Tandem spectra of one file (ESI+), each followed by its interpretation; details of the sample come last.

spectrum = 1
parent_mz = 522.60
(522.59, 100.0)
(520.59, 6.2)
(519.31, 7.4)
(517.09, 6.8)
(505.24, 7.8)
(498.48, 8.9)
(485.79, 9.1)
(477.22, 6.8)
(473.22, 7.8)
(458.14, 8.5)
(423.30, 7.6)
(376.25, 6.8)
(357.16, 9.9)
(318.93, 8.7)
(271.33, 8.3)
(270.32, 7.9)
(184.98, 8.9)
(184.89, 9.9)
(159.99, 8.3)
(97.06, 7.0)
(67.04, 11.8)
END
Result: Tentative composition C36H76N+. A better scan would help confirm this. Elutes at 531 s.

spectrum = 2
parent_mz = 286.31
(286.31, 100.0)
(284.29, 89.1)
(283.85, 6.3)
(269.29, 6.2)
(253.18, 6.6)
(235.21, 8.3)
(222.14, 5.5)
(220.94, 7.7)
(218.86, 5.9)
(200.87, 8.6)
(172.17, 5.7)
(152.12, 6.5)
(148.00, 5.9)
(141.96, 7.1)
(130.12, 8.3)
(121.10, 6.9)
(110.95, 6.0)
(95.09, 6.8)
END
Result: The ion is C18H40NO+. A better scan would help confirm this. Elutes at 538 s.

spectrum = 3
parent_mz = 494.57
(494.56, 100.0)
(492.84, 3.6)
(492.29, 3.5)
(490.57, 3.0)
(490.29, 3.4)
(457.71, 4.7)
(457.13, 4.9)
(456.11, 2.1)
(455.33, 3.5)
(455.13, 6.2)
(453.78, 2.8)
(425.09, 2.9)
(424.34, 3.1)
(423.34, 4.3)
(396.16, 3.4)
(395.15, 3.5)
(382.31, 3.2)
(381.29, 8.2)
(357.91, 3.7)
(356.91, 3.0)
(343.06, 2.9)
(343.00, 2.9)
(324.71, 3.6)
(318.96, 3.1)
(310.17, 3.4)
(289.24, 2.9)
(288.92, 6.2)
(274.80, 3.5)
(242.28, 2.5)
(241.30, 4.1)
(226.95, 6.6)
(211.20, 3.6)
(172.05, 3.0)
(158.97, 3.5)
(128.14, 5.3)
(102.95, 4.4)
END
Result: Tentative composition C34H72N+. A better scan would help confirm this. Elutes at 548 s.

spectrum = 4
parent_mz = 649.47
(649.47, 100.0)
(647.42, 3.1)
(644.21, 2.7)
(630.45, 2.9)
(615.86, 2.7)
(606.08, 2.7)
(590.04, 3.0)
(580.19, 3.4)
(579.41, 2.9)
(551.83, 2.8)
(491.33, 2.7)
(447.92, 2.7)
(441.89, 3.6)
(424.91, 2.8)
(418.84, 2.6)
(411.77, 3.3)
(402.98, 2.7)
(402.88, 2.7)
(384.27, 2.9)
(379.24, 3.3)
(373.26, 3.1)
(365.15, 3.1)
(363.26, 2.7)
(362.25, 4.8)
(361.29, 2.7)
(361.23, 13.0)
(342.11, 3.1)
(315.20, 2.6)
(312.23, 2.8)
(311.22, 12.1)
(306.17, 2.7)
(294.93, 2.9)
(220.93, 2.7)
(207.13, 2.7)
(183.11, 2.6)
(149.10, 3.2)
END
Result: Tentative composition C36H66NaO8+. Elutes at 471 s.

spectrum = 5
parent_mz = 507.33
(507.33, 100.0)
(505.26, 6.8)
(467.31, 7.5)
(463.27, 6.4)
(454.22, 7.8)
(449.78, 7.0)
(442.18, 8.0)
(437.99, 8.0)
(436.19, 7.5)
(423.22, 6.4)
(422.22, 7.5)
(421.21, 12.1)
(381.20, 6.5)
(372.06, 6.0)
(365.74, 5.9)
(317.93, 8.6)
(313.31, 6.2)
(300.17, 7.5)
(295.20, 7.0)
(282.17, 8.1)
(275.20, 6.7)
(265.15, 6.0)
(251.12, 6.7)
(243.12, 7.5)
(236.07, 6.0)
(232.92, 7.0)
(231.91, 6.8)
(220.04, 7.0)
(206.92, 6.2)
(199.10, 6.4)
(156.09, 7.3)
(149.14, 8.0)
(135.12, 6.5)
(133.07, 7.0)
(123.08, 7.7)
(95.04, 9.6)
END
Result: Tentative composition C29H47O7+. A better scan would help confirm this. Elutes at 380 s.

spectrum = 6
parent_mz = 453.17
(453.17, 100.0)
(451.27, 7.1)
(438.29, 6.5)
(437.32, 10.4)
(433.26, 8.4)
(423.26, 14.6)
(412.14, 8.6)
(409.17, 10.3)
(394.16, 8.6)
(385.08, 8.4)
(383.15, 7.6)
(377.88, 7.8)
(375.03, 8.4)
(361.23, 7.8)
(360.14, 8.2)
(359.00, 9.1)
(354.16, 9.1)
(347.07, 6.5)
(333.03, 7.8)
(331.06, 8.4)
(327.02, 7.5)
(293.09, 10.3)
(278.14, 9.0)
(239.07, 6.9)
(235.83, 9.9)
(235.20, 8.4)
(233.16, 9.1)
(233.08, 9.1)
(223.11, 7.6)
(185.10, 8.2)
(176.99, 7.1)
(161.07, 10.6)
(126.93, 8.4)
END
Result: Tentative composition C24H30KO6+. This ion alone may not settle the call. Elutes at 228 s.

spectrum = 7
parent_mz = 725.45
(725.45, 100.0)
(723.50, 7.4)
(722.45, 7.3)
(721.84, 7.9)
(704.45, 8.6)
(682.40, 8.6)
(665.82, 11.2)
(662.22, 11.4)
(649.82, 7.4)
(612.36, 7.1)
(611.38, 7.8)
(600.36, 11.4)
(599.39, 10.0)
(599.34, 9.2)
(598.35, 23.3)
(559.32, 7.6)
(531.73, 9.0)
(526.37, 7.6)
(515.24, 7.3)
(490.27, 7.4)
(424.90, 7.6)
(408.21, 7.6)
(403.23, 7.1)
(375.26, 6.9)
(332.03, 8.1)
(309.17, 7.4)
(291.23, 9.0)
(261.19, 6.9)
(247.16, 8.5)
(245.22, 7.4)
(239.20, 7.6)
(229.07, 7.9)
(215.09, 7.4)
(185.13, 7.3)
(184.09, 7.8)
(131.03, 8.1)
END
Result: C38H62N4NaO8+; most likely C38H62N4O8 as [M+Na]+. No structure assigned. A better scan would help confirm this. Elutes at 384 s.
Possible structures for C38H62N4O8 [M+Na]+ (probability): C#CCCCC1OC(=O)C(C(C)C)N(C)C(=O)C2CCCN2C(=O)C(C(C)CC)OC(=O)C(C(C)CC)N(C)C(=O)C(C(C)C)NC(=O)C1C (in silico): 0.06 | C#CCCCCC1OC(=O)C(C(C)C)N(C)C(=O)C2CCCN2C(=O)C(C(C)CC)OC(=O)C(C(C)C)N(C)C(=O)C(C(C)C)NC(=O)C1C (in silico): 0.05 | something else: 0.89

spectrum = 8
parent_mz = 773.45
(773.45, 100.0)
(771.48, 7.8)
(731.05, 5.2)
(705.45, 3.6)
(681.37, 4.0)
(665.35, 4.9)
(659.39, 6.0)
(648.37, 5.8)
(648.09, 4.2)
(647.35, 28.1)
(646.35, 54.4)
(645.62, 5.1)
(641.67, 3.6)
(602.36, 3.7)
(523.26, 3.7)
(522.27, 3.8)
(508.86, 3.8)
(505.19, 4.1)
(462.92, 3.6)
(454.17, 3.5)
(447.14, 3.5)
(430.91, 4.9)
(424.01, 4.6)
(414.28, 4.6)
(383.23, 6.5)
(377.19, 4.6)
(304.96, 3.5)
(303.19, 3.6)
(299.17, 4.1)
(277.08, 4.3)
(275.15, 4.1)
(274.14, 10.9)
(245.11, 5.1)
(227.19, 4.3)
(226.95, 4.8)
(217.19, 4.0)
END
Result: C42H62N4NaO8+; most likely C42H62N4O8 as [M+Na]+. No structure assigned. A better scan would help confirm this. Elutes at 417 s.
Possible structures for C42H62N4O8 [M+Na]+ (probability): C#CCCCC1OC(=O)C(C(C)CC)N(C)C(=O)C2CCCN2C(=O)C(Cc2ccccc2)OC(=O)C(C(C)CC)N(C)C(=O)C(C(C)C)NC(=O)C1C (in silico): 0.16 | something else: 0.84

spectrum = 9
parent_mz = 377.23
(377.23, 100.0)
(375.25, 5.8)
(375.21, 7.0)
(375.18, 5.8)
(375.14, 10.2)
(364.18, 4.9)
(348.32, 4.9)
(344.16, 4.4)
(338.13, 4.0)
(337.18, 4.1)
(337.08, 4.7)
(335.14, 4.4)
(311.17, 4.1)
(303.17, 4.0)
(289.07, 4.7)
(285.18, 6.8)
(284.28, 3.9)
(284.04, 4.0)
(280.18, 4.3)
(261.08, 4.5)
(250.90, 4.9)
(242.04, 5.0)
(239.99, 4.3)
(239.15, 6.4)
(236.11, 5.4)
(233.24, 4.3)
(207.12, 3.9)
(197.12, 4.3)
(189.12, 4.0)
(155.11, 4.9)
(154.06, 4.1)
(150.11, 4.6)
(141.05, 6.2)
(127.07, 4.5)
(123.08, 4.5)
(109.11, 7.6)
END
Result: Tentative composition C20H34NaO5+. This ion alone may not settle the call. Elutes at 201 s.

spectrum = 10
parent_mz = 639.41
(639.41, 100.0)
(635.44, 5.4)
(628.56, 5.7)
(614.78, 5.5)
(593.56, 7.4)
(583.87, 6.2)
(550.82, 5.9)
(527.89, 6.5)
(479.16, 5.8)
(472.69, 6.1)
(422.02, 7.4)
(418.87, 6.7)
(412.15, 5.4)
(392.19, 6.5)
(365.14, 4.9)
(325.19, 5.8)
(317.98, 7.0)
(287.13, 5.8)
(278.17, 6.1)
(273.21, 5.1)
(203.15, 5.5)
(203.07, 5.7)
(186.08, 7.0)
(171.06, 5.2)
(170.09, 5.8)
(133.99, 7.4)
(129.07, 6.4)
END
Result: Tentative composition C33H60NaO10+. This ion alone may not settle the call. Elutes at 373 s.

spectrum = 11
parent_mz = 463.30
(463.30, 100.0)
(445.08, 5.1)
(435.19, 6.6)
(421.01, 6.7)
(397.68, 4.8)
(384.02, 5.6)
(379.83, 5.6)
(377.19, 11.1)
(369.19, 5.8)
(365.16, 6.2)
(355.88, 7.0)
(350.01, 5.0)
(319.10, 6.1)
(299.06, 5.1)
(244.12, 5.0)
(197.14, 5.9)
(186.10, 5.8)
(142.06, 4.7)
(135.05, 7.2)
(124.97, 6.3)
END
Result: The ion is C25H44NaO6+. This ion alone may not settle the call. Elutes at 384 s.

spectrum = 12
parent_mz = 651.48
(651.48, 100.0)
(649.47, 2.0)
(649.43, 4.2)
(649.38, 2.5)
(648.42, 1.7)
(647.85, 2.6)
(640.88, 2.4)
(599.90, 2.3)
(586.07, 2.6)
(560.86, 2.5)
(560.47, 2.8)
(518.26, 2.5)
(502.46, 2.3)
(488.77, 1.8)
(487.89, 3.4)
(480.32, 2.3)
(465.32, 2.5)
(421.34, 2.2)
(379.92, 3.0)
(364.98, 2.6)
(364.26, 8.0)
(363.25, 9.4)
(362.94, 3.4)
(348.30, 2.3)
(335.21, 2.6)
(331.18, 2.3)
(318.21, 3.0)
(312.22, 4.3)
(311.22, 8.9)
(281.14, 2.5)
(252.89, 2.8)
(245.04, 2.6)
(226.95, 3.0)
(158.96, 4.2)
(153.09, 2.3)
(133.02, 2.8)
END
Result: Tentative composition C36H68NaO8+. This ion alone may not settle the call. Elutes at 493 s.

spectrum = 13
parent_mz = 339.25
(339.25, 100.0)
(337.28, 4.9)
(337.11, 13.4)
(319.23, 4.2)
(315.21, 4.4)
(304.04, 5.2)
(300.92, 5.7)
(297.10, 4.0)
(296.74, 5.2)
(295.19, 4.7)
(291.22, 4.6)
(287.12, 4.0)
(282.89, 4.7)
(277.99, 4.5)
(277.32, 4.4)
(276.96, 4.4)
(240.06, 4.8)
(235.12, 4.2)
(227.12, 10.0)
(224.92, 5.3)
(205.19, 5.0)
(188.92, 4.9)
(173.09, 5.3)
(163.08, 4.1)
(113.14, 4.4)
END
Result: Tentative composition C20H35O4+. A better scan would help confirm this. Elutes at 340 s.

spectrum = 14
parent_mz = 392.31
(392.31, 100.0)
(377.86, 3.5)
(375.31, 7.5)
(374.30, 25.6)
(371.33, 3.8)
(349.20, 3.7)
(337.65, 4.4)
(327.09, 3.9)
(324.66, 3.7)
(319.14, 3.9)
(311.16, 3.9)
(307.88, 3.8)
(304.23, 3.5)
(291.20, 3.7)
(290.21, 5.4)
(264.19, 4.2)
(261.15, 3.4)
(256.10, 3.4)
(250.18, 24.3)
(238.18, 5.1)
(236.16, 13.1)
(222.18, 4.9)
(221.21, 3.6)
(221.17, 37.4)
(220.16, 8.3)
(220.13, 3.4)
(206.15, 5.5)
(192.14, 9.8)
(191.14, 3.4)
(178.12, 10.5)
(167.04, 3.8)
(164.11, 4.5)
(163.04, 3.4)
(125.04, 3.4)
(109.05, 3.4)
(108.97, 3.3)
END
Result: Tentative composition C24H42NO3+. A better scan would help confirm this. Elutes at 446 s.

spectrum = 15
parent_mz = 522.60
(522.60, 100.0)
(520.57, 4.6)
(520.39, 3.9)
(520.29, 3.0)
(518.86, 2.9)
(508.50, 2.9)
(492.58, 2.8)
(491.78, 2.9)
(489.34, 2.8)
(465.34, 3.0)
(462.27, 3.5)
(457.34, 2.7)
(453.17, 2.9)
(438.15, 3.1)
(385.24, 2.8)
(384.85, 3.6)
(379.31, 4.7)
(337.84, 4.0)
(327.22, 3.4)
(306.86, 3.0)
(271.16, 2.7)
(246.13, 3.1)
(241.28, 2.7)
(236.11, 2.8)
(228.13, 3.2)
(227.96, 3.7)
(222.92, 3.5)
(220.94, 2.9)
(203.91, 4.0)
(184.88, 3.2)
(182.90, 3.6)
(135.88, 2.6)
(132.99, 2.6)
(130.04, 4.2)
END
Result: Tentative composition C36H76N+. A better scan would help confirm this. Elutes at 560 s.

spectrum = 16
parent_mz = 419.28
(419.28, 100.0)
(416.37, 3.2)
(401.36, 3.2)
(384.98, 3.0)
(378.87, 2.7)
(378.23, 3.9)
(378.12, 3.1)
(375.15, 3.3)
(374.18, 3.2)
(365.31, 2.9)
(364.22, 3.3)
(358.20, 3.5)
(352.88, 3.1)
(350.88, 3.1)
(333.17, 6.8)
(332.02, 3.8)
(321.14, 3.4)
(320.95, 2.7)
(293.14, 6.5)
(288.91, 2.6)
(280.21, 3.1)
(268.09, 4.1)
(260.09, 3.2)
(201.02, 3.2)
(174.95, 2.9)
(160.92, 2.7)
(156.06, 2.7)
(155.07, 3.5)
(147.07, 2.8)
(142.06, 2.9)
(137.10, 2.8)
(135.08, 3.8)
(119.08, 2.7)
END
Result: The ion is C23H40NaO5+. This ion alone may not settle the call. Elutes at 384 s.

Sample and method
Source: Cyanobacteria
Acquired on: maXis
Preparation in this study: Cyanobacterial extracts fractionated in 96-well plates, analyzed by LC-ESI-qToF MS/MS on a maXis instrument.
Study design: A library of chromatographic fractions from cyanobacteria collections was profiled by LC-MS/MS for molecular networking and natural product discovery. Runs are plate-well fractions plus DMSO and solvent blanks; no treatment comparison is designed.
Method: LC-ESI-qToF MS/MS, maXis
Data set: Cyanobacteria
